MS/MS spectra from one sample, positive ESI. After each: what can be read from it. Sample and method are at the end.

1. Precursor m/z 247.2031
#1 104.107 100 = C5H14NO+
#2 247.203 10 = C12H27N2O3+ precursor
#3 202.102 7
#4 116.069 6
#5 105.110 5
#6 133.062 3
#7 143.031 2
#8 125.017 2
#9 160.087 2
#10 183.054 2
Assignment: Tentative composition C12H27N2O3+. RT = 17 s

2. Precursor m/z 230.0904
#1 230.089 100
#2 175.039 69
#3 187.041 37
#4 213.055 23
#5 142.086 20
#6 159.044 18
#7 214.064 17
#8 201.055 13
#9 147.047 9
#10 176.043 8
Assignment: Tentative composition C14H13O3+. What was isolated is the M+1 isotope of that ion. RT = 36 s

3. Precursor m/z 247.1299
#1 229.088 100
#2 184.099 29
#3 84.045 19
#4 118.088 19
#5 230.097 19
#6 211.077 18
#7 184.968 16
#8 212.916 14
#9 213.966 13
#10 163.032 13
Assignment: Neutral losses: C5H7NO3 to 118.088. Low-mass fragments fit 118.088 C5H12NO2+, 84.045 C4H6NO+. Commonly read as 84.045 (glutamate or glutamine fragment), though other structures fit. RT = 45 s

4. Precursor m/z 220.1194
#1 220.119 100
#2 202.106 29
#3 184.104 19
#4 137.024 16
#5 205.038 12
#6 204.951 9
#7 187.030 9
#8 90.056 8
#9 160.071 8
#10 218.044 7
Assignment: Composition C9H18NO5+; not identified further. A better scan would help confirm this. RT = 65 s

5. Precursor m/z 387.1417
#1 146.060 100 = C9H8NO+
#2 121.066 60 = C8H9O+
#3 208.064 57
#4 190.053 30
#5 138.093 13 = C8H12NO+
#6 209.066 10
#7 147.047 8
#8 345.242 8
#9 147.064 7
#10 187.059 7 = C8H11O5+
Assignment: Likely formula C16H19NO9 ([M+NH4]+, ion C16H23N2O9+). A better scan would help confirm this. RT = 65 s.
Ranked candidates for C16H19NO9 [M+NH4]+: 0.21 O=C(O)CC1(OC2OC(CO)C(O)C(O)C2O)C(=O)Nc2ccccc21; 0.13 O=C(O)CC1(O)C(=O)N(C2OC(CO)C(O)C(O)C2O)c2ccccc21; 0.06 O=C(O)C1=CC(O)c2cccc(OC3OC(CO)C(O)C(O)C3O)c2N1; 0.60 something else

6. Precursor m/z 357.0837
#1 147.045 100 = C9H7O2+ coumaroyl acylium
#2 355.104 16
#3 119.046 13
#4 310.128 8
#5 183.037 7
#6 227.176 7
#7 267.071 7
#8 177.093 6 = C11H13O2+
#9 148.039 6
#10 86.034 6
Assignment: [M+H]+ of C15H16O10, probably Coumaroyl + C6H9O8, O=C(C=Cc1ccc(O)cc1)OC(C(=O)O)C(O)C(O)C(O)C(=O)O. A better scan would help confirm this. RT = 70 s.
Ranked candidates for C15H16O10 [M+H]+: 0.73 Coumaroyl + C6H9O8, O=C(C=Cc1ccc(O)cc1)OC(C(=O)O)C(O)C(O)C(O)C(=O)O; 0.27 something else

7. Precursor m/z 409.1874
#1 188.073 100
#2 205.100 82 = C16H13+
#3 146.060 18 = C9H8NO+
#4 181.088 17 = C10H13O3+
#5 167.067 14
#6 206.103 14
#7 147.046 12 = C9H7O2+
#8 177.058 11
#9 159.098 10
#10 360.026 10
Assignment: Tentative composition C22H25N4O4+. RT = 78 s

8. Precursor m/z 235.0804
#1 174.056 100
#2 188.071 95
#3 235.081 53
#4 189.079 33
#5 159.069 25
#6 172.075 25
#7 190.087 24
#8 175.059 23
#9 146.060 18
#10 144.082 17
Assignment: Tentative composition C12H12NO4+. What was isolated is the M+1 isotope of that ion. RT = 81 s

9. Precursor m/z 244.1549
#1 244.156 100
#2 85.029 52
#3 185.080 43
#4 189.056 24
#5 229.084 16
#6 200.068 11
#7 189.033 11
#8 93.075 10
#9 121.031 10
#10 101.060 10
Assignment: Tentative composition C12H22NO4+. RT = 86 s

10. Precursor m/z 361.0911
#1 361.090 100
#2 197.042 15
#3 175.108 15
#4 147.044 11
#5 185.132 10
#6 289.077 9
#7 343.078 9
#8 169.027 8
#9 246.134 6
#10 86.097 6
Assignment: Low-mass fragments fit 86.097 C5H12N+. Commonly read as 86.097 (leucine or isoleucine immonium), though other structures fit. RT = 88 s

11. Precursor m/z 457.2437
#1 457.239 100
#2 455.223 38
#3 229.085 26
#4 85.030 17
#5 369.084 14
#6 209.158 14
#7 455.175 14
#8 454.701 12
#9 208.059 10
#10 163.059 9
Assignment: Tentative composition C21H38NaO9+. Another ion of the same compound would help confirm this. RT = 104 s

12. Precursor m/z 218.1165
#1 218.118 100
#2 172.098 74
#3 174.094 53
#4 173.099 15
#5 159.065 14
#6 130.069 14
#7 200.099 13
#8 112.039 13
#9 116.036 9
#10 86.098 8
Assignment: Composition C13H16NO2+; not identified further. A better scan would help confirm this. Some main peaks are unassigned, so the spectrum may be mixed. RT = 105 s

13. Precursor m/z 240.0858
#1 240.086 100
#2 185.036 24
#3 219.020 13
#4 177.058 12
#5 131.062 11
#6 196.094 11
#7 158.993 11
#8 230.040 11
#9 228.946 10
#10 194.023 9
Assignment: Tentative composition C9H15NNaO5+. Another ion of the same compound would help confirm this. RT = 106 s

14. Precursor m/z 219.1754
#1 201.164 100 = C15H21+ loss of H2O
#2 219.176 87 = C15H23O+ precursor
#3 159.116 26 = C12H15+ loss of C3H8O
#4 131.069 18
#5 119.087 15 = C9H11+
#6 191.033 15
#7 157.099 14
#8 131.088 13
#9 145.090 12
#10 135.048 12
Assignment: Tentative composition C15H23O+. RT = 114 s

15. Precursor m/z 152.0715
#1 134.060 100 = C8H8NO+ loss of H2O
#2 152.072 86 = C8H10NO2+ precursor
#3 135.063 10
#4 106.065 7 = C7H8N+ loss of CH2O2
#5 132.907 2
#6 146.031 2
#7 131.003 2
Assignment: [M+H]+ of C8H9NO2, probably N-Methylanthranilic Acid, CNc1ccccc1C(=O)O. RT = 129 s.
Ranked candidates for C8H9NO2 [M+H]+: 0.79 N-Methylanthranilic Acid, CNc1ccccc1C(=O)O; 0.05 1,3-dihydroindole-2,2-diol, OC1(O)Cc2ccccc2N1; 0.16 something else

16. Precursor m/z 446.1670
#1 152.072 100 = C8H10NO2+
#2 134.061 43 = C8H8NO+
#3 153.073 37
#4 179.033 20 = C9H7O4+
#5 443.196 18
#6 444.135 18
#7 443.694 17
#8 310.142 16
#9 294.070 16
#10 184.006 14
Assignment: Likely formula C19H27NO11 ([M+H]+, ion C19H28NO11+). A better scan would help confirm this. RT = 131 s.
Ranked candidates for C19H27NO11 [M+H]+: 0.06 Lucuminamide, NC(=O)C(OC1OC(COC2OCC(O)C(O)C2O)C(O)C(O)C1O)c1ccccc1; 0.04 CNc1ccccc1C(=O)OC1OC(COC2OCC(O)C(O)C2O)C(O)C(O)C1O (in silico); 0.03 CNc1ccccc1C(=O)OC1OC(COC2OCC(O)(CO)C2O)C(O)C(O)C1O (in silico); 0.87 something else

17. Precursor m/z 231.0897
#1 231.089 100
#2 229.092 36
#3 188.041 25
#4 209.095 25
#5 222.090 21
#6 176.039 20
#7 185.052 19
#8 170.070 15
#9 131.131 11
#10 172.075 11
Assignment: Not annotated. RT = 135 s

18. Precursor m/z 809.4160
#1 243.160 100 = C13H23O4+
#2 225.149 86 = C13H21O3+
#3 207.139 40 = C13H19O2+
#4 405.212 15 = C19H33O9+
#5 244.165 13
#6 226.152 10
#7 179.145 8 = C12H19O+
#8 485.311 6 = C26H45O8+
#9 189.129 6 = C13H17O+
#10 208.144 4
Assignment: Tentative composition C38H65O18+. RT = 135 s

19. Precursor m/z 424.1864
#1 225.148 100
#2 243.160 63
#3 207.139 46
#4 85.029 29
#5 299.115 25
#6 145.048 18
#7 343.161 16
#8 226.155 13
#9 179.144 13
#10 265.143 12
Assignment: Low-mass fragments fit 85.029 C4H5O2+. RT = 135 s

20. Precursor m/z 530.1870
#1 203.070 100 = C12H11O3+
#2 222.077 100 = C11H12NO4+
#3 384.130 61 = C17H22NO9+
#4 221.079 56
#5 385.130 15 = C21H21O7+
#6 189.047 14
#7 97.028 12 = C5H5O2+
#8 223.078 12
#9 188.047 12
#10 204.073 12
Assignment: Tentative composition C23H32NO13+. RT = 140 s

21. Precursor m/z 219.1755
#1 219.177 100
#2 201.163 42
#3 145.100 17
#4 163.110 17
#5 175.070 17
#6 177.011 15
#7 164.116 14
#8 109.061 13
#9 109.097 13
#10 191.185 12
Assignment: Tentative composition C15H23O+. RT = 147 s

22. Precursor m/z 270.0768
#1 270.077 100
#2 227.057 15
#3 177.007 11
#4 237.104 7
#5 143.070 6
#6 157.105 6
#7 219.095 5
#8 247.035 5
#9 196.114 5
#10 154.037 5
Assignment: Tentative composition C15H12NO4+. A better scan would help confirm this. RT = 149 s

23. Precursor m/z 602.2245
#1 234.114 100 = C13H16NO3+
#2 602.225 41 = C30H36NO12+ precursor
#3 396.167 11 = C19H26NO8+
#4 345.242 8
#5 600.248 7
#6 207.070 7
#7 190.084 6
#8 235.121 5
#9 216.105 4
#10 599.230 4
Assignment: Tentative composition C30H36NO12+. RT = 149 s

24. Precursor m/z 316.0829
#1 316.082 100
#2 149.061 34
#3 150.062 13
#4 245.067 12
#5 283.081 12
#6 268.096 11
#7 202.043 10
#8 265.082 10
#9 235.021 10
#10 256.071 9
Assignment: No confident match or formula. RT = 162 s

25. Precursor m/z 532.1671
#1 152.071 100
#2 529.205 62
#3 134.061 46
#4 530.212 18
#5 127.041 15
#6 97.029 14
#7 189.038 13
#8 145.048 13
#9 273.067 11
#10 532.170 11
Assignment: Unassigned. RT = 164 s

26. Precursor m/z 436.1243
#1 274.071 100 = C14H12NO5+
#2 436.126 45 = C20H22NO10+ precursor
#3 275.076 18
#4 259.049 13
#5 175.148 4
#6 427.032 3
#7 121.030 3
#8 157.099 3
#9 167.085 3
#10 251.126 3
Assignment: Likely formula C20H21NO10 ([M+H]+, ion C20H22NO10+). A better scan would help confirm this. RT = 171 s

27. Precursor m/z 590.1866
#1 222.078 100 = C11H12NO4+
#2 590.188 55 = C28H32NO13+ precursor
#3 207.064 50 = C11H11O4+
#4 175.040 12 = C10H7O3+
#5 223.079 11
#6 384.130 10 = C17H22NO9+
#7 463.092 7 = C21H19O12+
#8 481.106 5
#9 208.070 5
#10 147.045 5 = C9H7O2+
Assignment: Likely formula C28H31NO13 ([M+H]+, ion C28H32NO13+). RT = 172 s

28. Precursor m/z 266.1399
#1 266.138 100 = C14H20NO4+ precursor
#2 206.119 52 = C12H16NO2+ loss of C2H4O2
#3 192.140 37 = C12H18NO+ loss of C2H2O3
#4 160.112 31 = C11H14N+
#5 148.112 27 = C10H14N+
#6 220.139 26
#7 193.142 12
#8 248.133 11
#9 224.111 9
#10 163.115 8
Assignment: Tentative composition C14H20NO4+. A better scan would help confirm this. RT = 178 s

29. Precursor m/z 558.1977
#1 558.197 100 = C28H32NO11+ precursor
#2 352.141 78 = C17H22NO7+
#3 190.087 66 = C11H12NO2+
#4 207.066 35 = C11H11O4+
#5 175.040 26 = C10H7O3+
#6 353.143 19
#7 174.089 7
#8 173.089 5
#9 145.084 5
#10 373.091 5 = C19H17O8+
Assignment: Tentative composition C28H32NO11+. RT = 180 s

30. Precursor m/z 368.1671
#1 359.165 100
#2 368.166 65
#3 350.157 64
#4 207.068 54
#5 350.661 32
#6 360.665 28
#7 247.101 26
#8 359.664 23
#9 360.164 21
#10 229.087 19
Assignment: Neutral losses: H2O to 350.157. RT = 187 s

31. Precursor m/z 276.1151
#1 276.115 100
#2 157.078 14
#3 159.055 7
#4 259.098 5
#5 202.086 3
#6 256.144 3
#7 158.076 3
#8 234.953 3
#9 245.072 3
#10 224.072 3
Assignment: Tentative composition C17H14N3O+. A better scan would help confirm this. RT = 223 s

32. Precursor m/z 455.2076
#1 455.208 100 = C26H31O7+ precursor
#2 409.202 49 = C25H29O5+ loss of CH2O2
#3 161.060 19 = C10H9O2+
#4 410.204 13
#5 437.198 10 = C26H29O6+ loss of H2O
#6 419.187 10 = C26H27O5+ loss of 2 H2O
#7 391.187 10
#8 209.097 9 = C15H13O+
#9 411.216 8 = C25H31O5+ loss of CO2
#10 223.111 7 = C16H15O+
Assignment: Tentative composition C26H31O7+. RT = 226 s

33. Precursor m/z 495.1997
#1 495.206 100 = C26H32NaO8+ precursor
#2 251.070 54
#3 267.065 48
#4 245.086 40
#5 451.213 34 = C25H32NaO6+ loss of CO2
#6 477.192 32 = C26H30NaO7+ loss of H2O
#7 285.084 23
#8 269.080 16
#9 389.109 15
#10 244.106 13
Assignment: Tentative composition C26H32NaO8+. Another ion of the same compound would help confirm this. RT = 227 s

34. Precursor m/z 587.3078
#1 219.174 100 = C15H23O+
#2 201.166 83 = C15H21+
#3 267.064 64 = C16H11O4+
#4 587.312 60 = C29H47O12+ precursor
#5 161.134 41 = C12H17+
#6 159.119 38 = C12H15+
#7 237.184 37 = C15H25O2+
#8 159.030 26 = C6H7O5+
#9 133.102 22 = C10H13+
#10 145.049 20 = C6H9O4+
Assignment: Tentative composition C29H47O12+. RT = 229 s

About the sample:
Organism: Citrus sinensis
MS platform: maXis 4G
Preparation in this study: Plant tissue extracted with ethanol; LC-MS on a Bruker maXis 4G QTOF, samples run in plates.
Health: Survivor
Hlb disease rating: 1
Material: Roots
Genotype: rootstock: Swingle
Strain: Hamlin
Project: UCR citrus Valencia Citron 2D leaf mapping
